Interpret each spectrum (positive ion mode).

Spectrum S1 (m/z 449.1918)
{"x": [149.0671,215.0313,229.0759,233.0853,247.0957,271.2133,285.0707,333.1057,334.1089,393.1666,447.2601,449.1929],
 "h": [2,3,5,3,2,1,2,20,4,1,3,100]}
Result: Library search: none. Formula candidates: C22H29N2O8+, score 0.13. Elutes at 304 s.

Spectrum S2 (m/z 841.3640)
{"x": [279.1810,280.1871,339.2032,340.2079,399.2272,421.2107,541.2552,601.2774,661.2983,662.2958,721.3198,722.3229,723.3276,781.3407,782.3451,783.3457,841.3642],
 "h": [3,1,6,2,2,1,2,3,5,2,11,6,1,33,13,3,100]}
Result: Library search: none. No confident formula. Losses from the precursor: C2H4O2 to 781.3407, C6H12O6 to 661.2983. Elutes at 341 s.

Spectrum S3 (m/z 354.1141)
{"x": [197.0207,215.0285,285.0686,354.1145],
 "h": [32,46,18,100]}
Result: Likely metal adduct ion. A better scan would help confirm this. Confidence 0.71. Elutes at 309 s.

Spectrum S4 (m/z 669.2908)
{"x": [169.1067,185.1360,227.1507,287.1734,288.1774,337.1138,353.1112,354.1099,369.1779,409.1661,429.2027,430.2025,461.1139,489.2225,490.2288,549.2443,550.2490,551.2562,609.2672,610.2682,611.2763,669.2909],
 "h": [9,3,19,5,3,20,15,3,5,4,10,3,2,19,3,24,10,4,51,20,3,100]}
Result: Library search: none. No confident formula. Losses from the precursor: C2H4O2 to 609.2672, C6H12O6 to 489.2225. Elutes at 319 s.

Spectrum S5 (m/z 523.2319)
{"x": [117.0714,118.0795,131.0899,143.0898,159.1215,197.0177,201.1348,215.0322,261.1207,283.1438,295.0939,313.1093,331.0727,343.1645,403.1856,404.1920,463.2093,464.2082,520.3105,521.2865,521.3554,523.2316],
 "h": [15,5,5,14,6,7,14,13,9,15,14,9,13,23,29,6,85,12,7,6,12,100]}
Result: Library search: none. No confident formula. Losses from the precursor: C2H4O2 to 463.2093, C6H12O6 to 343.1645. Elutes at 301 s.

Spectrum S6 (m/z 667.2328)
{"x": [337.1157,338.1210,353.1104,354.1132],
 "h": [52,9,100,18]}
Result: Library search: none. Formula candidates: C25H39N4O17+, score 0.13. Elutes at 311 s.

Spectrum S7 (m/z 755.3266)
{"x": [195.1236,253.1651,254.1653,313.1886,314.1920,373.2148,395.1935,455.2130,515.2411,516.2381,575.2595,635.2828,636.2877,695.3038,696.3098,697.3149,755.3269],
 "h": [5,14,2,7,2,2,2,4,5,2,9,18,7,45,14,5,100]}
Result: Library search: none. No confident formula. Losses from the precursor: C2H4O2 to 695.3038, C6H12O6 to 575.2595. Elutes at 328 s.

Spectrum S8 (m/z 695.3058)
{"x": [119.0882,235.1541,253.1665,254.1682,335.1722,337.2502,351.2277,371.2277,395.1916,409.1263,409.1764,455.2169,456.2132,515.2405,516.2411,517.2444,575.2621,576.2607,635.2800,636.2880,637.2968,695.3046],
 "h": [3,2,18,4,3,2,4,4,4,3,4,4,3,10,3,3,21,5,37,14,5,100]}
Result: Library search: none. Formula candidates: C36H48NaO12+, score 0.13. Losses from the precursor: C2H4O2 to 635.2800, C6H12O6 to 515.2405. Elutes at 330 s.

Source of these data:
Organism: Homo sapiens
Acquired on: maXis
Preparation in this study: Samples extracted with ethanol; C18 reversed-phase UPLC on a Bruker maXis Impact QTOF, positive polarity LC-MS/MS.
Material: skin swab
Method: C18 RP-UPLC maXis Impact positive mode
Clinical group: healthy late preterm infant
Repository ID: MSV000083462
